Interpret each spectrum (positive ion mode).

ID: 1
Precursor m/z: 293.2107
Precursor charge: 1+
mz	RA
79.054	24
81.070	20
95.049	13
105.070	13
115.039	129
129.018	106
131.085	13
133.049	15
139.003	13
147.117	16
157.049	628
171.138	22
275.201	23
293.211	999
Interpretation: Composition C18H29O3+; not identified further. This scan alone may not settle the call. It comes off at 647 s.

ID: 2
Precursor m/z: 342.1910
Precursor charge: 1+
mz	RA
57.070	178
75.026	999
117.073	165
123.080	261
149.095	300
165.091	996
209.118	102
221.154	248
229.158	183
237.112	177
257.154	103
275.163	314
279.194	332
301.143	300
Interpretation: Ion formula probably C17H28NO6+. This spectrum alone may not be enough to confirm it. (p = 0.56). It comes off at 646 s.
Peak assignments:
  237.112 C13H17O4+ (C4H11NO2 lost)
  229.158 C16H21O+ (CH7NO5 lost)
  221.154 C14H21O2+ (C3H7NO4 lost)
  209.118 C12H17O3+ (C5H11NO3 lost)
  165.091 C10H13O2+ (C7H15NO4 lost)
  149.095 C10H13O+ (C7H15NO5 lost)
  123.080 C8H11O+
  57.070 C4H9+

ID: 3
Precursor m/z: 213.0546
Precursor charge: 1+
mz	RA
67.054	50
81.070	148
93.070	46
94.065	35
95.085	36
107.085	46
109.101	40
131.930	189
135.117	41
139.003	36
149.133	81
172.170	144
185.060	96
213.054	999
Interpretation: Ion formula probably C13H9O3+. Another ion of the same compound would help confirm this. It comes off at 633 s.

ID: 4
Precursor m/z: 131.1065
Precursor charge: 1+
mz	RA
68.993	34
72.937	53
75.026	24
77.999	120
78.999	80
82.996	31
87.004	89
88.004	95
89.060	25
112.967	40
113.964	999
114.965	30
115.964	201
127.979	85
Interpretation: Ion formula probably C7H15O2+. This spectrum alone may not be enough to confirm it. Much of the strong signal is not assigned to this ion. It comes off at 639 s.

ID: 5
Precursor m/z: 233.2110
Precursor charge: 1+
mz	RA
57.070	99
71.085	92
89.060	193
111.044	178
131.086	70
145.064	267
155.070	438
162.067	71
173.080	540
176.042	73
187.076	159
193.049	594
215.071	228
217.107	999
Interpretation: Ion formula probably C13H29O3+. This spectrum alone may not be enough to confirm it. Much of the strong signal is not assigned to this ion. It comes off at 641 s.

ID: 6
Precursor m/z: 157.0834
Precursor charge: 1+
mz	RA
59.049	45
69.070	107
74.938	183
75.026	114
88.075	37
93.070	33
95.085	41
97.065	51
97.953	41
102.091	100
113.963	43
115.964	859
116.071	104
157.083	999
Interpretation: Composition C6H14NaO3+; not identified further. Another ion of the same compound would help confirm this. Much of the strong signal is not assigned to this ion. It comes off at 640 s.

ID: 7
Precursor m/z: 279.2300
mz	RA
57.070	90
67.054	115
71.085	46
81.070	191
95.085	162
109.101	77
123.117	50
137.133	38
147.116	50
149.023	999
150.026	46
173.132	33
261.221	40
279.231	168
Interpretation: Ion formula probably C18H31O2+. Much of the strong signal is not assigned to this ion. It comes off at 635 s.

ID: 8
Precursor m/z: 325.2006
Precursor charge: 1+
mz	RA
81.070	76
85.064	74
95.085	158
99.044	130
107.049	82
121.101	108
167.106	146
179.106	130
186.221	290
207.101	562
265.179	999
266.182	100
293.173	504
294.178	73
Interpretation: Ion C18H29O5+, likely [M+H]+ of C18H28O5; structure open. (p = 0.86). It comes off at 632 s.
Peak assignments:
  293.173 C17H25O4+ (CH4O lost)
  265.179 C16H25O3+ (C2H4O2 lost)
  207.101 C12H15O3+ (C6H14O2 lost)
  179.106 C11H15O2+ (C7H14O3 lost)
  167.106 C10H15O2+ (C8H14O3 lost)
  121.101 C9H13+
  107.049 C7H7O+
  99.044 C5H7O2+
  95.085 C7H11+
  85.064 C5H9O+
  81.070 C6H9+

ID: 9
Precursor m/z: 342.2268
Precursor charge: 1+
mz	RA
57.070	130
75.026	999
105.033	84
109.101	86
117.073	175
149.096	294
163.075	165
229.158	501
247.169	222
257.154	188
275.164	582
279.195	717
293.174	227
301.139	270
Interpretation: Ion C18H32NO5+, likely [M+NH4]+ of C18H28O5; structure open. (p = 0.83). It comes off at 642 s.
Peak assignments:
  293.174 C17H25O4+ (CH7NO lost)
  279.195 C17H27O3+ (CH5NO2 lost)
  275.164 C17H23O3+ (CH9NO2 lost)
  257.154 C17H21O2+ (CH11NO3 lost)
  247.169 C16H23O2+ (C2H9NO3 lost)
  229.158 C16H21O+ (C2H11NO4 lost)
  163.075 C10H11O2+ (C8H21NO3 lost)
  149.096 C10H13O+ (C8H19NO4 lost)
  109.101 C8H13+
  105.033 C7H5O+
  57.070 C4H9+

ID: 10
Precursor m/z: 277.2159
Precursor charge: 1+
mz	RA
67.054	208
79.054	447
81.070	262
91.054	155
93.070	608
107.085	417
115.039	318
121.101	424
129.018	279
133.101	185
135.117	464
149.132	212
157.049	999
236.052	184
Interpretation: Composition C18H29O2+; not identified further. (p = 0.98). It comes off at 649 s.
Peak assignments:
  149.132 C11H17+ (C7H12O2 lost)
  135.117 C10H15+ (C8H14O2 lost)
  133.101 C10H13+ (C8H16O2 lost)
  121.101 C9H13+ (C9H16O2 lost)
  107.085 C8H11+ (C10H18O2 lost)
  93.070 C7H9+ (C11H20O2 lost)
  91.054 C7H7+ (C11H22O2 lost)
  81.070 C6H9+ (C12H20O2 lost)
  79.054 C6H7+ (C12H22O2 lost)
  67.054 C5H7+

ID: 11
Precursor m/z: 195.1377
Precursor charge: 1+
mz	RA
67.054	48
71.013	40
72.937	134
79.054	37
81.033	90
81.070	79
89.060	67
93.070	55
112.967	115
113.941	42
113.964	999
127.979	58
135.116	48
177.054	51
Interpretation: Composition C12H19O2+; not identified further. Much of the strong signal is not assigned to this ion. It comes off at 638 s.

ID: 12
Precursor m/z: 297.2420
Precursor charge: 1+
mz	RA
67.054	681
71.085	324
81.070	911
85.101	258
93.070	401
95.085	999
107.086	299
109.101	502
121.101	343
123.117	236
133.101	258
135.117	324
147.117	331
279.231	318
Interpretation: Tentatively the lipid FA 18:1;O2 (C18H34O4, [M+H-H2O]+). (p = 0.54). It comes off at 639 s.
Peak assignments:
  279.231 C18H31O2+ (H2O lost)
  147.117 C11H15+ (C7H18O3 lost)
  135.117 C10H15+ (C8H18O3 lost)
  133.101 C10H13+ (C8H20O3 lost)
  123.117 C9H15+ (C9H18O3 lost)
  121.101 C9H13+ (C9H20O3 lost)
  109.101 C8H13+ (C10H20O3 lost)
  107.086 C8H11+ (C10H22O3 lost)
  95.085 C7H11+
  93.070 C7H9+
  85.101 C6H13+
  81.070 C6H9+
  71.085 C5H11+
  67.054 C5H7+

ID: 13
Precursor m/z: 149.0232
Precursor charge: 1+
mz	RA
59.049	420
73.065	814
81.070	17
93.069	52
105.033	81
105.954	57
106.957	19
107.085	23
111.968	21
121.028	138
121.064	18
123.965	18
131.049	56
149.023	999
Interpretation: Composition C8H5O3+; not identified further. Possibly formed in the source. It comes off at 638 s.

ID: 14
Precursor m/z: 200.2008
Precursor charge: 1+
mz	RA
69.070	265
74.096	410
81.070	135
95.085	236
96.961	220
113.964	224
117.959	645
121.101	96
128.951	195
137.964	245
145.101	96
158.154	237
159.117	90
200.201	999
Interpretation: Ion C12H26NO+, likely [M+H]+ of C12H25NO; structure open. It comes off at 636 s.

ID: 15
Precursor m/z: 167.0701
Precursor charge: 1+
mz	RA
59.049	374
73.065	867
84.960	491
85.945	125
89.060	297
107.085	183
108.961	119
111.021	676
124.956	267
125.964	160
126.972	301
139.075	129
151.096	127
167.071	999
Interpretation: Ion C9H11O3+, likely [M+H]+ of C9H10O3; structure open. It comes off at 633 s.

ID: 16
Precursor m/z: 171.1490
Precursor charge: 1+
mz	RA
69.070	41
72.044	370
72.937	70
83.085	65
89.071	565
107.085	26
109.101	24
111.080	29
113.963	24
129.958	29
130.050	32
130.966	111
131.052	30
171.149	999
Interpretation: [M+H]+ of C9H18N2O; a weak lead is 3-Cyclohexyl-1,1-dimethylurea, CN(C)C(=O)NC1CCCCC1 or something close to it. (p = 0.55). It comes off at 638 s.
Peak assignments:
  171.149 precursor
  111.080 C7H11O+ (C2H8N2 lost)
  109.101 C8H13+ (CH6N2O lost)
  107.085 C8H11+ (CH8N2O lost)
  89.071 C3H9N2O+ (C6H10 lost)
  83.085 C6H11+ (C3H8N2O lost)
  72.044 C3H6NO+ (C6H13N lost)
  69.070 C5H9+ (C4H10N2O lost)
Chance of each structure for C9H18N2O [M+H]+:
  3-Cyclohexyl-1,1-dimethylurea, CN(C)C(=O)NC1CCCCC1: 32%
  other: 68%

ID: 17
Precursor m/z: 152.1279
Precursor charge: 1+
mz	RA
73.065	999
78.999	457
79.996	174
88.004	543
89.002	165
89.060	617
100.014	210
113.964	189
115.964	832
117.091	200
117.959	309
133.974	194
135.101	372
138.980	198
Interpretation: Tentatively 2-(2-Ethoxyethoxy)ethanol, CCOCCOCCO (C6H14O3, [M+NH4]+). Much of the strong signal is not assigned to this ion. It comes off at 647 s.

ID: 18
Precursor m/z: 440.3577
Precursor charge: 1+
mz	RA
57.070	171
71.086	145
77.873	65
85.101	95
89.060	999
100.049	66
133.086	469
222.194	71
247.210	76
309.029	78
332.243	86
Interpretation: [M+NH4]+ of C22H46O7; a weak lead is CCCCCCCCCCOCCOCCOCCOCCOCCOCCO or something close to it. Likely class: Organooxygen compounds. (p = 0.60). It comes off at 639 s.
Peak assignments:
  133.086 C6H13O3+
  89.060 C4H9O2+
  85.101 C6H13+
  71.086 C5H11+
  57.070 C4H9+
Chance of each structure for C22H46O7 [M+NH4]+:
  CCCCCCCCCCOCCOCCOCCOCCOCCOCCO: 60%
  CC(C)CCCCCCCOCCOCCOCCOCCOCCOCCO: 6%
  other: 34%

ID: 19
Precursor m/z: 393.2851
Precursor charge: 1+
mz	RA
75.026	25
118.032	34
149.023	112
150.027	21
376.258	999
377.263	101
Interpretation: Ion formula probably C21H37N4O3+. (p = 0.64). It comes off at 636 s.
Peak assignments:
  376.258 C21H34N3O3+ (NH3 lost)
  149.023 C8H5O3+
Chance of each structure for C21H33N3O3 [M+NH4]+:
  CC(C)(C)C(=O)Nc1cc(NC(=O)C(C)(C)C)cc(NC(=O)C(C)(C)C)c1: 25%
  other: 75%

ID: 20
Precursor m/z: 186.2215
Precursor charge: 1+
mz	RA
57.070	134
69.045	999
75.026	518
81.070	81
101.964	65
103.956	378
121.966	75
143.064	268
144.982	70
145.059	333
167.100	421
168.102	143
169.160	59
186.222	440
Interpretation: Ion formula probably C12H28N+. This scan alone may not settle the call. Much of the strong signal is not assigned to this ion. It comes off at 641 s.

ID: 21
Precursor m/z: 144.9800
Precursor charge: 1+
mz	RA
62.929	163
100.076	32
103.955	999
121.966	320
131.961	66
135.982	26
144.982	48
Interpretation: Likely inorganic or metal-containing ion. (p = 0.80). It comes off at 650 s.

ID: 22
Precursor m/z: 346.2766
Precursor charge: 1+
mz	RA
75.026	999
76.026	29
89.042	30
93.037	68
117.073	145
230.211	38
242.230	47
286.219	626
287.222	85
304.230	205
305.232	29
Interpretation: Ranked ion formulas (unconfirmed): C19H40NO2S+ 0.64. Top candidate: [M+H]+ of C19H39NO2S. If C19H40NO2S+: assigned ions: 304.230 C16H34NO2S+, 286.219 C16H32NOS+, 117.073 C6H13S+, 93.037 C3H9OS+, 75.026 C3H7S+. Neutral losses: C3H6 to 304.230. It comes off at 650 s.

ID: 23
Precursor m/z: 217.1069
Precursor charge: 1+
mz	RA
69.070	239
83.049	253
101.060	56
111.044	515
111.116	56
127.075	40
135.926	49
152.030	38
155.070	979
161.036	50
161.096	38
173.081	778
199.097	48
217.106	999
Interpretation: Tentatively Lactone G (AA-DEG), O=C1CCCCC(=O)OCCOCCO1 (C10H16O5, [M+H]+). (p = 0.66). It comes off at 634 s.
Peak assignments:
  217.106 precursor
  199.097 C10H15O4+ (H2O lost)
  173.081 C8H13O4+ (C2H4O lost)
  155.070 C8H11O3+ (C2H6O2 lost)
  127.075 C7H11O2+ (C3H6O3 lost)
  111.116 C8H15+ (C2H2O5 lost)
  111.044 C6H7O2+ (C4H10O3 lost)
  101.060 C5H9O2+ (C5H8O3 lost)
  83.049 C5H7O+ (C5H10O4 lost)
  69.070 C5H9+ (C5H8O5 lost)
Chance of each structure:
  Lactone G (AA-DEG), O=C1CCCCC(=O)OCCOCCO1 as [M+H]+: 66%
  bis(2-hydroxyethyl) hexanedioate, O=C(CCCCC(=O)OCCO)OCCO as [M+H-H2O]+: 7%
  6-[2-(2-hydroxyethoxy)ethoxy]-6-oxohexanoic acid, O=C(O)CCCCC(=O)OCCOCCO as [M+H-H2O]+: 6%
  other: 21%

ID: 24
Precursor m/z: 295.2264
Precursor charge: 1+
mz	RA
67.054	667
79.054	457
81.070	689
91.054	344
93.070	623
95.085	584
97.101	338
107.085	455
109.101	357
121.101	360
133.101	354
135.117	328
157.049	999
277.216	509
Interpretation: Ion C18H31O3+, likely [M+H]+ of C18H30O3; structure open. Likely class: Fatty Acyls. (p = 0.83). It comes off at 640 s.
Peak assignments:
  277.216 C18H29O2+ (H2O lost)
  135.117 C10H15+ (C8H16O3 lost)
  133.101 C10H13+ (C8H18O3 lost)
  121.101 C9H13+ (C9H18O3 lost)
  109.101 C8H13+ (C10H18O3 lost)
  107.085 C8H11+ (C10H20O3 lost)
  97.101 C7H13+ (C11H18O3 lost)
  95.085 C7H11+
  93.070 C7H9+
  91.054 C7H7+
  81.070 C6H9+
  79.054 C6H7+
  67.054 C5H7+

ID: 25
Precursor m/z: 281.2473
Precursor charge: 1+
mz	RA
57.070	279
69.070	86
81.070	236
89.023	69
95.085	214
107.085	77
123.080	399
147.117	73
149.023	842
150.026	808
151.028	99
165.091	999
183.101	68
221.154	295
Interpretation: Ion formula probably C18H33O2+. Much of the strong signal is not assigned to this ion. It comes off at 649 s.

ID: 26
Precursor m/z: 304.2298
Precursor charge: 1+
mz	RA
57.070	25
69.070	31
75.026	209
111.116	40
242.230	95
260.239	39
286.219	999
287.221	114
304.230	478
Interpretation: Ranked ion formulas (unconfirmed): C16H34NO2S+ 0.38. Neutral losses: H2O to 286.219. It comes off at 637 s.

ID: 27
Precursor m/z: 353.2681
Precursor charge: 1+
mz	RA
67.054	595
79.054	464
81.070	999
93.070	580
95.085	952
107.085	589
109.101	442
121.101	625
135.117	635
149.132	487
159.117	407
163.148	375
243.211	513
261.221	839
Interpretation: Tentatively the lipid MG 18:3 (C21H36O4, [M+H]+). (p = 0.57). It comes off at 638 s.
Peak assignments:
  261.221 C18H29O+ (C3H8O3 lost)
  243.211 C18H27+ (C3H10O4 lost)
  163.148 C12H19+ (C9H18O4 lost)
  159.117 C12H15+ (C9H22O4 lost)
  149.132 C11H17+
  135.117 C10H15+
  121.101 C9H13+
  109.101 C8H13+
  107.085 C8H11+
  95.085 C7H11+
  93.070 C7H9+
  81.070 C6H9+
  79.054 C6H7+
  67.054 C5H7+

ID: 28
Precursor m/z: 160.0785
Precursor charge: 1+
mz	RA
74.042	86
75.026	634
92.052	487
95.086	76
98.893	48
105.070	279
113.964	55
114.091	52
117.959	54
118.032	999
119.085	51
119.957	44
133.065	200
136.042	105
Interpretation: Ion formula probably C7H14NOS+. (p = 0.57). It comes off at 637 s.
Peak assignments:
  118.032 C4H8NOS+ (C3H6 lost)
  114.091 C6H12NO+ (CH2S lost)
  95.086 C7H11+ (H3NOS lost)
  92.052 C3H10NS+ (C4H4O lost)
  75.026 C3H7S+ (C4H7NO lost)

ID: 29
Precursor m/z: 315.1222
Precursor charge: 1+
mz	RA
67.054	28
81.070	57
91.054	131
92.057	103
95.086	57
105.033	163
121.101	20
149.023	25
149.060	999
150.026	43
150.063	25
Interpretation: [M+H]+ of C18H18O5, probably Diethylene glycol dibenzoate, O=C(OCCOCCOC(=O)c1ccccc1)c1ccccc1. (p = 0.81). It comes off at 645 s.
Peak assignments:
  149.060 C9H9O2+ (C9H10O3 lost)
  105.033 C7H5O+ benzoyl
  95.086 C7H11+
  91.054 C7H7+
  81.070 C6H9+
Chance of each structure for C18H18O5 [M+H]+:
  Diethylene glycol dibenzoate, O=C(OCCOCCOC(=O)c1ccccc1)c1ccccc1: 81%
  other: 19%

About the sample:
Listed for the study as a whole: Bacteria, Fungi
Instrument: Q Exactive Plus
Method: reverse phase LC-MS/MS, Q Exactive Plus
Material: wood shavings extract
Extract: 50% methanol soak
Data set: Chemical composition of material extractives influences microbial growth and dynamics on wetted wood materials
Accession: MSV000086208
